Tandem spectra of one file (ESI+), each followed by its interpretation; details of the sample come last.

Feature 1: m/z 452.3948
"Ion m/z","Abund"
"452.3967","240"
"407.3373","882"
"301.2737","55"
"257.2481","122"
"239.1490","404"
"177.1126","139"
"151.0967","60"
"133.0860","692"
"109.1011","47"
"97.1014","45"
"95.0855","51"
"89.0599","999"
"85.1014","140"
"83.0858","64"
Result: [M+NH4]+ of C24H50O6; a weak lead is CCCCCCCCCCCCCCOCCOCCOCCOCCOCCO or something close to it. Likely class: Organooxygen compounds. Estimated probability 0.51. Eluted at 659 s.
Ranked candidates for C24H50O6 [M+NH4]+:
  CCCCCCCCCCCCCCOCCOCCOCCOCCOCCO, p=0.27
  none of these, p=0.73
Annotated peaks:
  m/z 452.3967 C24H54NO6+ (precursor)
  m/z 407.3373 C22H47O6+
  m/z 239.1490 C10H23O6+
  m/z 151.0967 C6H15O4+
  m/z 109.1011 C8H13+
  m/z 97.1014 C7H13+
  m/z 95.0855 C7H11+
  m/z 85.1014 C6H13+
  m/z 83.0858 C6H11+

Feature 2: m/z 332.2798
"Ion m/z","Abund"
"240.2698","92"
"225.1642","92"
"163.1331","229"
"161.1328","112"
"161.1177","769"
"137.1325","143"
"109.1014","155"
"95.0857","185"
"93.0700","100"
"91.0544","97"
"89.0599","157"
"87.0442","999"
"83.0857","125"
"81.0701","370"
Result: Ion formula probably C18H38NO4+. Estimated probability 0.81. Eluted at 660 s.
Annotated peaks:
  m/z 240.2698 C16H34N+
  m/z 163.1331 C8H19O3+
  m/z 161.1328 C12H17+
  m/z 161.1177 C8H17O3+
  m/z 137.1325 C10H17+
  m/z 109.1014 C8H13+
  m/z 95.0857 C7H11+
  m/z 93.0700 C7H9+
  m/z 91.0544 C7H7+
  m/z 87.0442 C4H7O2+
  m/z 83.0857 C6H11+
  m/z 81.0701 C6H9+

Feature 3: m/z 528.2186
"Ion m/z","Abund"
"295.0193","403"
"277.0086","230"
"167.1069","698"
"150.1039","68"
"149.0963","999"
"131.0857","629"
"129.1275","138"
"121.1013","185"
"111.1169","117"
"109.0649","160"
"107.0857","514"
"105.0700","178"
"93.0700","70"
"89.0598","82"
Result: Formula candidates: C23H34N3O11+ (94% of fragment height). Low-mass fragments fit 167.1069 C10H15O2+, 149.0963 C10H13O+, 131.0857 C10H11+, 129.1275 C8H17O+, 121.1013 C9H13+, 111.1169 C8H15+, 109.0649 C7H9O+, 107.0857 C8H11+, 105.0700 C8H9+, 93.0700 C7H9+, 89.0598 C4H9O2+. Eluted at 681 s.

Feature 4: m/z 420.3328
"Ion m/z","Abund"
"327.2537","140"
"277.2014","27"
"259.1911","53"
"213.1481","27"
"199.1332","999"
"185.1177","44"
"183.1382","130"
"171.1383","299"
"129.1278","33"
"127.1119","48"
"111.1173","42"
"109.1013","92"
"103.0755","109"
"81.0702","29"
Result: [M+NH4]+ of C22H42O6; a weak lead is Bis(2-butoxyethyl) decanedioate, CCCCOCCOC(=O)CCCCCCCCC(=O)OCCOCCCC or something close to it. Estimated probability 0.55. Eluted at 674 s.
Annotated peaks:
  m/z 327.2537 C19H35O4+
  m/z 259.1911 C14H27O4+
  m/z 199.1332 C11H19O3+
  m/z 185.1177 C10H17O3+
  m/z 183.1382 C11H19O2+
  m/z 171.1383 C10H19O2+
  m/z 127.1119 C8H15O+
  m/z 111.1173 C8H15+
  m/z 109.1013 C8H13+
  m/z 103.0755 C5H11O2+

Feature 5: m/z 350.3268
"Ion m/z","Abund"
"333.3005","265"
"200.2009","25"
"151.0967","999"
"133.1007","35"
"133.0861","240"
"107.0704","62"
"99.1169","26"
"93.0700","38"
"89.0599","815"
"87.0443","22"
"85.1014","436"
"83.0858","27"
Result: [M+NH4]+ of C19H40O4; a weak lead is 2-[2-(2-tridecoxyethoxy)ethoxy]ethanol, CCCCCCCCCCCCCOCCOCCOCCO or something close to it. Likely class: Organooxygen compounds. Estimated probability 0.57. Eluted at 659 s.
Ranked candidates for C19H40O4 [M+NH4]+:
  2-[2-(2-tridecoxyethoxy)ethoxy]ethanol, CCCCCCCCCCCCCOCCOCCOCCO, p=0.57
  none of these, p=0.43
Annotated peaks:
  m/z 333.3005 C19H41O4+
  m/z 151.0967 C6H15O4+
  m/z 107.0704 C4H11O3+
  m/z 85.1014 C6H13+

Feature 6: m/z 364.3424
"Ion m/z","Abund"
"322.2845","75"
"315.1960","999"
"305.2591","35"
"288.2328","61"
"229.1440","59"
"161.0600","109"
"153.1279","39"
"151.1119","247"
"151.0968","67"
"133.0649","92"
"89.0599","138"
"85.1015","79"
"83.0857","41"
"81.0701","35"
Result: Composition C20H46NO4+; not identified further. This scan alone may not settle the call. Much of the strong signal is not assigned to this ion. Eluted at 658 s.

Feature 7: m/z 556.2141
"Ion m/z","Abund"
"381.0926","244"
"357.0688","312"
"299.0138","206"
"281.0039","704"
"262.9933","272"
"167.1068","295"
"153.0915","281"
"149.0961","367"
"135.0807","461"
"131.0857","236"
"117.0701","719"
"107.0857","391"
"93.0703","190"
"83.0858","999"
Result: Formula candidates: C24H34N3O12+ (97% of fragment height). Low-mass fragments fit 153.0915 C9H13O2+, 149.0961 C10H13O+, 135.0807 C9H11O+, 131.0857 C10H11+, 117.0701 C9H9+, 107.0857 C8H11+, 93.0703 C7H9+, 83.0858 C6H11+. Eluted at 680 s.

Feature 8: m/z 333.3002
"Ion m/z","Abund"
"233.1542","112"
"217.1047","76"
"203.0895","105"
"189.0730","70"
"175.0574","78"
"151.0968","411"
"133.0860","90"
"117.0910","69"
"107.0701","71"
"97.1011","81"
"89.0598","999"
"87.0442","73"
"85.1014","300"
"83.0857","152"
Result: [M+H]+ of C19H40O4; a weak lead is 2-[2-(2-tridecoxyethoxy)ethoxy]ethanol, CCCCCCCCCCCCCOCCOCCOCCO or something close to it. Likely class: Organooxygen compounds. Estimated probability 0.51. Eluted at 671 s.
Ranked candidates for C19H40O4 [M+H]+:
  2-[2-(2-tridecoxyethoxy)ethoxy]ethanol, CCCCCCCCCCCCCOCCOCCOCCO, p=0.17
  none of these, p=0.83
Annotated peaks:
  m/z 151.0968 C6H15O4+
  m/z 117.0910 C6H13O2+
  m/z 107.0701 C4H11O3+
  m/z 97.1011 C7H13+
  m/z 87.0442 C4H7O2+
  m/z 85.1014 C6H13+
  m/z 83.0857 C6H11+

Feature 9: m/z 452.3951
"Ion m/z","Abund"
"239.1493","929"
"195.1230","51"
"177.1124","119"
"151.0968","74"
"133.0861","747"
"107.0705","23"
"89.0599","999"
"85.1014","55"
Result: [M+NH4]+ of C24H50O6; probably CCCCCCCCCCCCCCOCCOCCOCCOCCOCCO or a near isomer. Likely class: Organooxygen compounds. Estimated probability 0.75. Eluted at 681 s.
Ranked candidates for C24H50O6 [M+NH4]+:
  CCCCCCCCCCCCCCOCCOCCOCCOCCOCCO, p=0.75
  none of these, p=0.25
Annotated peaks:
  m/z 239.1493 C10H23O6+
  m/z 195.1230 C8H19O5+
  m/z 151.0968 C6H15O4+
  m/z 85.1014 C6H13+

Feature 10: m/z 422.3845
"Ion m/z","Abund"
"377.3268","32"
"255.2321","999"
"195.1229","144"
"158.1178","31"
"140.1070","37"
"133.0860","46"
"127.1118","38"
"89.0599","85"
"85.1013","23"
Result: Ion C23H52NO5+, likely [M+NH4]+ of C23H48O5; structure open. Much of the strong signal is not assigned to this ion. Eluted at 668 s.

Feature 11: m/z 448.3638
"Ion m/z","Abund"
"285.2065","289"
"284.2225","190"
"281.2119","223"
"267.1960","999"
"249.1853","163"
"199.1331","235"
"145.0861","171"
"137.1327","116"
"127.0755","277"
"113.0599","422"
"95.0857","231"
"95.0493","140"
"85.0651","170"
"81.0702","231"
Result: Ion C24H50NO6+, likely [M+NH4]+ of C24H46O6; structure open. This scan alone may not settle the call. Estimated probability 0.74. Eluted at 673 s.
Annotated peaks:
  m/z 199.1331 C11H19O3+
  m/z 145.0861 C7H13O3+
  m/z 137.1327 C10H17+
  m/z 127.0755 C7H11O2+
  m/z 113.0599 C6H9O2+
  m/z 95.0857 C7H11+
  m/z 95.0493 C6H7O+
  m/z 85.0651 C5H9O+
  m/z 81.0702 C6H9+

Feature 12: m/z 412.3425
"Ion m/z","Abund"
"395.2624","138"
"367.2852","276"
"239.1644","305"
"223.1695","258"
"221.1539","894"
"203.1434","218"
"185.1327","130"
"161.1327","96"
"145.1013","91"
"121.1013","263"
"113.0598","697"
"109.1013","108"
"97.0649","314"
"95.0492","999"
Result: Ion C24H46NO4+, likely [M+NH4]+ of C24H42O4; structure open. Estimated probability 0.88. Eluted at 656 s.
Annotated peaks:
  m/z 367.2852 C22H39O4+
  m/z 239.1644 C14H23O3+
  m/z 223.1695 C14H23O2+
  m/z 221.1539 C14H21O2+
  m/z 203.1434 C14H19O+
  m/z 185.1327 C14H17+
  m/z 161.1327 C12H17+
  m/z 145.1013 C11H13+
  m/z 121.1013 C9H13+
  m/z 113.0598 C6H9O2+
  m/z 109.1013 C8H13+
  m/z 97.0649 C6H9O+
  m/z 95.0492 C6H7O+

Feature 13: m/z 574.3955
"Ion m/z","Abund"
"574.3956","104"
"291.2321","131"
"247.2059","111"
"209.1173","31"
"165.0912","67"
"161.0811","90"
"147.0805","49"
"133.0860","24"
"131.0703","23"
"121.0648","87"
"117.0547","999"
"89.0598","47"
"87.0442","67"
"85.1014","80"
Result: [M+NH4]+ of C30H52O9; a weak lead is CCCCCCCCCc1ccc(OCCOCCOCCOCCOCCOCCOCC(=O)OC)cc1 or something close to it. Estimated probability 0.53. Eluted at 659 s.
Ranked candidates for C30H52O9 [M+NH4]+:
  CCCCCCCCCc1ccc(OCCOCCOCCOCCOCCOCCOCC(=O)OC)cc1, p=0.41
  CCCCCCCCCc1ccc(OCCOCCOCCOCCOCCOCCOCCC(=O)O)cc1, p=0.19
  none of these, p=0.40
Annotated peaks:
  m/z 574.3956 C30H56NO9+ (precursor)
  m/z 291.2321 C19H31O2+
  m/z 247.2059 C17H27O+
  m/z 165.0912 C10H13O2+
  m/z 161.0811 C7H13O4+
  m/z 147.0805 C10H11O+
  m/z 121.0648 C8H9O+
  m/z 117.0547 C5H9O3+
  m/z 89.0598 C4H9O2+
  m/z 87.0442 C4H7O2+
  m/z 85.1014 C6H13+

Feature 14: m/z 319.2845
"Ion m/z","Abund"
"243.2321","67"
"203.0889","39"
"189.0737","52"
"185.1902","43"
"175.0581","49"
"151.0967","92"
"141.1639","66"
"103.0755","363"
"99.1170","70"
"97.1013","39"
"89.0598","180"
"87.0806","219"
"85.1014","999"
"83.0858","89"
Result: [M+H]+ of C18H38O4; a weak lead is Triethylene Glycol Monododecyl Ether, CCCCCCCCCCCCOCCOCCOCCO or something close to it. Estimated probability 0.57. Eluted at 658 s.
Annotated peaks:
  m/z 243.2321 C15H31O2+
  m/z 185.1902 C12H25O+
  m/z 151.0967 C6H15O4+
  m/z 141.1639 C10H21+
  m/z 103.0755 C5H11O2+
  m/z 99.1170 C7H15+
  m/z 87.0806 C5H11O+
  m/z 85.1014 C6H13+
  m/z 83.0858 C6H11+

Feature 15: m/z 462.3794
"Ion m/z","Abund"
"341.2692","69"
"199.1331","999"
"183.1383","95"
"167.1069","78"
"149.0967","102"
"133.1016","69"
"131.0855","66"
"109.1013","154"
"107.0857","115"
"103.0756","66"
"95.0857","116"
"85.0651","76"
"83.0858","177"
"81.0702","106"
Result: Formula candidates: C25H52NO6+ (92% of fragment height). The first would be C25H48O6 as [M+NH4]+. Under C25H52NO6+: fragment formulas: 199.1331 C11H19O3+, 183.1383 C11H19O2+, 167.1069 C10H15O2+, 149.0967 C10H13O+, 133.1016 C10H13+, 131.0855 C10H11+, 109.1013 C8H13+, 107.0857 C8H11+, 103.0756 C5H11O2+, 95.0857 C7H11+, 85.0651 C5H9O+, 83.0858 C6H11+, 81.0702 C6H9+. Eluted at 662 s.

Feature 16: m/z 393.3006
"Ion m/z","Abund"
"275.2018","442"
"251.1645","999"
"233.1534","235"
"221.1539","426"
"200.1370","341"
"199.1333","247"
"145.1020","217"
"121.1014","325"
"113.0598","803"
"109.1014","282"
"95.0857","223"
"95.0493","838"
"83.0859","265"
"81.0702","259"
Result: Ion C24H41O4+, likely [M+H]+ of C24H40O4; structure open. Estimated probability 0.80. Eluted at 667 s.
Annotated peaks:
  m/z 275.2018 C18H27O2+
  m/z 251.1645 C15H23O3+
  m/z 233.1534 C15H21O2+
  m/z 221.1539 C14H21O2+
  m/z 199.1333 C11H19O3+
  m/z 145.1020 C11H13+
  m/z 121.1014 C9H13+
  m/z 113.0598 C6H9O2+
  m/z 109.1014 C8H13+
  m/z 95.0857 C7H11+
  m/z 95.0493 C6H7O+
  m/z 83.0859 C6H11+
  m/z 81.0702 C6H9+

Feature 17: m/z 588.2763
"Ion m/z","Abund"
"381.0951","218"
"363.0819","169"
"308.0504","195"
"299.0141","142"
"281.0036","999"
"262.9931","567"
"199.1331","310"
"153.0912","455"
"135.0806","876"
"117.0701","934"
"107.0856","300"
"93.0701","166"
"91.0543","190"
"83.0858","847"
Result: Low-mass fragments fit 153.0912 C9H13O2+, 135.0806 C9H11O+, 117.0701 C9H9+, 107.0856 C8H11+, 93.0701 C7H9+, 91.0543 C7H7+, 83.0858 C6H11+. Commonly read as 91.0543 (benzyl or tropylium), though other structures fit. Eluted at 678 s.

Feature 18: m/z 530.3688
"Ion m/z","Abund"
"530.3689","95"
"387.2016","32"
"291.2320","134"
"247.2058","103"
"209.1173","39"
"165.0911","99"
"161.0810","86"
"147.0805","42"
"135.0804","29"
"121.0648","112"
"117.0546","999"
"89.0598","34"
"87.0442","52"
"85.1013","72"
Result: [M+NH4]+ of C28H48O8; a weak lead is CCCCCCCCCc1ccc(OCCOCCOCCOCCOCCOCC(=O)OC)cc1 or something close to it. Estimated probability 0.52. Eluted at 660 s.
Ranked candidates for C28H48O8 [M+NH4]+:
  CCCCCCCCCc1ccc(OCCOCCOCCOCCOCCOCC(=O)OC)cc1, p=0.27
  CCCCCCC(C)(C)c1ccc(OCCOCCOCCOCCOCCOCC(=O)OC)cc1 (in silico), p=0.09
  none of these, p=0.64
Annotated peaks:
  m/z 530.3689 C28H52NO8+ (precursor)
  m/z 291.2320 C19H31O2+
  m/z 247.2058 C17H27O+
  m/z 165.0911 C10H13O2+
  m/z 161.0810 C7H13O4+
  m/z 147.0805 C10H11O+
  m/z 121.0648 C8H9O+
  m/z 117.0546 C5H9O3+
  m/z 87.0442 C4H7O2+
  m/z 85.1013 C6H13+

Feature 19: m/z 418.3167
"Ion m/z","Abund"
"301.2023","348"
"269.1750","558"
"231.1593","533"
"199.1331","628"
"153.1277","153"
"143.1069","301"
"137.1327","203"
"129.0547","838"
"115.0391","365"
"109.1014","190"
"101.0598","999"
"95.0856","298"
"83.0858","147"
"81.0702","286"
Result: Ion formula probably C22H44NO6+. Estimated probability 0.64. Eluted at 659 s.
Annotated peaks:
  m/z 301.2023 C16H29O5+
  m/z 231.1593 C12H23O4+
  m/z 199.1331 C11H19O3+
  m/z 153.1277 C10H17O+
  m/z 143.1069 C8H15O2+
  m/z 137.1327 C10H17+
  m/z 129.0547 C6H9O3+
  m/z 115.0391 C5H7O3+
  m/z 109.1014 C8H13+
  m/z 101.0598 C5H9O2+
  m/z 95.0856 C7H11+
  m/z 83.0858 C6H11+
  m/z 81.0702 C6H9+

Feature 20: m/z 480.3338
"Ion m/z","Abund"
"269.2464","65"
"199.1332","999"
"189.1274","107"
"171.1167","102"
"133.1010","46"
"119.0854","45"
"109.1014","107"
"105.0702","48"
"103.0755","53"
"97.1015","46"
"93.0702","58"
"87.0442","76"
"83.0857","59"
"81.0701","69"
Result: Ion formula probably C27H46NO6+. Estimated probability 0.89. Eluted at 677 s.
Annotated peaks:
  m/z 199.1332 C11H19O3+
  m/z 189.1274 C13H17O+
  m/z 171.1167 C13H15+
  m/z 133.1010 C10H13+
  m/z 119.0854 C9H11+
  m/z 109.1014 C8H13+
  m/z 105.0702 C8H9+
  m/z 103.0755 C5H11O2+
  m/z 97.1015 C7H13+
  m/z 93.0702 C7H9+
  m/z 87.0442 C4H7O2+
  m/z 83.0857 C6H11+
  m/z 81.0701 C6H9+

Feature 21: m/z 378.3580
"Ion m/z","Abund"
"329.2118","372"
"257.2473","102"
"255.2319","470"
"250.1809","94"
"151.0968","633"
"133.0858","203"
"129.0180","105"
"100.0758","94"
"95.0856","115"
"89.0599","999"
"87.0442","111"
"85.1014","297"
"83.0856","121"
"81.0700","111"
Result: [M+NH4]+ of C21H44O4; a weak lead is 2-[2-(2-pentadecoxyethoxy)ethoxy]ethanol, CCCCCCCCCCCCCCCOCCOCCOCCO or something close to it. This scan alone may not settle the call. Estimated probability 0.50. Eluted at 671 s.
Ranked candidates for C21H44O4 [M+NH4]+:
  2-[2-(2-pentadecoxyethoxy)ethoxy]ethanol, CCCCCCCCCCCCCCCOCCOCCOCCO, p=0.23
  none of these, p=0.77
Annotated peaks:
  m/z 151.0968 C6H15O4+
  m/z 95.0856 C7H11+
  m/z 87.0442 C4H7O2+
  m/z 85.1014 C6H13+
  m/z 83.0856 C6H11+
  m/z 81.0700 C6H9+

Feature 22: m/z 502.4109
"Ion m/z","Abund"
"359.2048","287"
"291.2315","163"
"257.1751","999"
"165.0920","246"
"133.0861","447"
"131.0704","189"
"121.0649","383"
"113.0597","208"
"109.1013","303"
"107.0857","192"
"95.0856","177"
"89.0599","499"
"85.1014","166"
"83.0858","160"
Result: Ion C28H56NO6+, likely [M+NH4]+ of C28H52O6; structure open. Estimated probability 0.84. Eluted at 679 s.
Annotated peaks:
  m/z 257.1751 C14H25O4+
  m/z 165.0920 C10H13O2+
  m/z 131.0704 C6H11O3+
  m/z 121.0649 C8H9O+
  m/z 113.0597 C6H9O2+
  m/z 109.1013 C8H13+
  m/z 107.0857 C8H11+
  m/z 95.0856 C7H11+
  m/z 85.1014 C6H13+
  m/z 83.0858 C6H11+

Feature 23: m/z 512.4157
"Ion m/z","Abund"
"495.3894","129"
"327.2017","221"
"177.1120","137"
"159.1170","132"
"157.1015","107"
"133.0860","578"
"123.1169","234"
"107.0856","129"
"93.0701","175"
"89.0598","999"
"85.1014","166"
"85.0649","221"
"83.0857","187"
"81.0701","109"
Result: Ion formula probably C26H58NO8+. Estimated probability 0.53. Eluted at 660 s.
Ranked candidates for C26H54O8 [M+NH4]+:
  Dodecylheptaglycol, CCCCCCCCCCCCOCCOCCOCCOCCOCCOCCOCCO, p=0.19
  none of these, p=0.81
Annotated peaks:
  m/z 495.3894 C26H55O8+
  m/z 327.2017 C14H31O8+
  m/z 177.1120 C8H17O4+
  m/z 159.1170 C12H15+
  m/z 157.1015 C12H13+
  m/z 133.0860 C6H13O3+
  m/z 123.1169 C9H15+
  m/z 107.0856 C8H11+
  m/z 93.0701 C7H9+
  m/z 89.0598 C4H9O2+
  m/z 85.1014 C6H13+
  m/z 85.0649 C5H9O+
  m/z 83.0857 C6H11+
  m/z 81.0701 C6H9+

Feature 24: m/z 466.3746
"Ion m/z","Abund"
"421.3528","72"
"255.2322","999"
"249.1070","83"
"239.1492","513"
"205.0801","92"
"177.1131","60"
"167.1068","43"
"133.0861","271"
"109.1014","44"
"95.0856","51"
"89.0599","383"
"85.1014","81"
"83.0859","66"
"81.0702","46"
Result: [M+NH4]+ of C24H48O7; a weak lead is CCCCCCCCCCCCCC(=O)OCCOCCOCCOCCOCCO or something close to it. Estimated probability 0.50. Eluted at 669 s.
Ranked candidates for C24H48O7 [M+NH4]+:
  CCCCCCCCCCCCCC(=O)OCCOCCOCCOCCOCCO, p=0.30
  none of these, p=0.70
Annotated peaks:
  m/z 421.3528 C23H49O6+
  m/z 255.2322 C16H31O2+
  m/z 239.1492 C10H23O6+
  m/z 167.1068 C10H15O2+
  m/z 109.1014 C8H13+
  m/z 95.0856 C7H11+
  m/z 85.1014 C6H13+
  m/z 83.0859 C6H11+
  m/z 81.0702 C6H9+

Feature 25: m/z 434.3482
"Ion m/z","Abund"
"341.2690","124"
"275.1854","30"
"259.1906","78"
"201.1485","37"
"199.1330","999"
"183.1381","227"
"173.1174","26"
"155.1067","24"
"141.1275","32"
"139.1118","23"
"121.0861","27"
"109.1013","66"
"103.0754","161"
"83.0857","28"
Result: Ion formula probably C23H48NO6+. Estimated probability 0.81. Eluted at 670 s.
Annotated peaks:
  m/z 341.2690 C20H37O4+
  m/z 259.1906 C14H27O4+
  m/z 199.1330 C11H19O3+
  m/z 183.1381 C11H19O2+
  m/z 109.1013 C8H13+
  m/z 103.0754 C5H11O2+

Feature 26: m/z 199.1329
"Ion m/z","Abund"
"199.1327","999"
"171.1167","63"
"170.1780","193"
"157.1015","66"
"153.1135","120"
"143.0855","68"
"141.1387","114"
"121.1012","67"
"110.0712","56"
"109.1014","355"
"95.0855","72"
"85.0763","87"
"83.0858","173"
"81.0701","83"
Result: Ion formula probably C11H19O3+. May be an in-source fragment. Estimated probability 0.59. Eluted at 671 s.
Annotated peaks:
  m/z 199.1327 C11H19O3+ (precursor)
  m/z 121.1012 C9H13+
  m/z 109.1014 C8H13+
  m/z 95.0855 C7H11+
  m/z 83.0858 C6H11+
  m/z 81.0701 C6H9+

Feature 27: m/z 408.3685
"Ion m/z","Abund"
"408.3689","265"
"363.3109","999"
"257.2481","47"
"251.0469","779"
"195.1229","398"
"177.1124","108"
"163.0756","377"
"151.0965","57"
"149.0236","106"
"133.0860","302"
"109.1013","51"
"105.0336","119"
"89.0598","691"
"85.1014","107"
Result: Ion C22H50NO5+, likely [M+NH4]+ of C22H46O5; structure open. Estimated probability 0.76. Eluted at 660 s.
Ranked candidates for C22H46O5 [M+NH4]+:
  2-[2-[2-(2-tetradecoxyethoxy)ethoxy]ethoxy]ethanol, CCCCCCCCCCCCCCOCCOCCOCCOCCO, p=0.29
  none of these, p=0.71
Annotated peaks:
  m/z 408.3689 C22H50NO5+ (precursor)
  m/z 363.3109 C20H43O5+
  m/z 195.1229 C8H19O5+
  m/z 151.0965 C6H15O4+
  m/z 109.1013 C8H13+
  m/z 85.1014 C6H13+

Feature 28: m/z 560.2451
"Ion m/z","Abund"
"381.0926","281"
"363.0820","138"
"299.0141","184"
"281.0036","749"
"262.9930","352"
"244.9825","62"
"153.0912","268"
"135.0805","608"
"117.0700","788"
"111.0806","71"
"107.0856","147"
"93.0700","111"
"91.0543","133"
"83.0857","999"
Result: Low-mass fragments fit 135.0805 C9H11O+, 117.0700 C9H9+, 111.0806 C7H11O+, 107.0856 C8H11+, 93.0700 C7H9+, 91.0543 C7H7+, 83.0857 C6H11+. Eluted at 678 s.

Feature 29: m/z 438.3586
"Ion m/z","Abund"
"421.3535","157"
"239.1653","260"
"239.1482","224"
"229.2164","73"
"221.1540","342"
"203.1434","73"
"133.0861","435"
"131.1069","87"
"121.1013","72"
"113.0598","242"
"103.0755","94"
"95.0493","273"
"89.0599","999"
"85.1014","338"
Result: Ion formula probably C26H48NO4+. Another ion of the same compound would help confirm this. Estimated probability 0.57. Eluted at 666 s.
Annotated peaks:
  m/z 239.1653 C14H23O3+
  m/z 229.2164 C14H29O2+
  m/z 221.1540 C14H21O2+
  m/z 203.1434 C14H19O+
  m/z 131.1069 C7H15O2+
  m/z 121.1013 C9H13+
  m/z 113.0598 C6H9O2+
  m/z 103.0755 C5H11O2+
  m/z 95.0493 C6H7O+
  m/z 85.1014 C6H13+

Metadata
Source given for the study: environmental samples
Mass spectrometer: Q Exactive
Material: reef water dissolved organic matter
Setting: coral reef
Title: Moorea2021 Diel PearlJam Recharge
Accession: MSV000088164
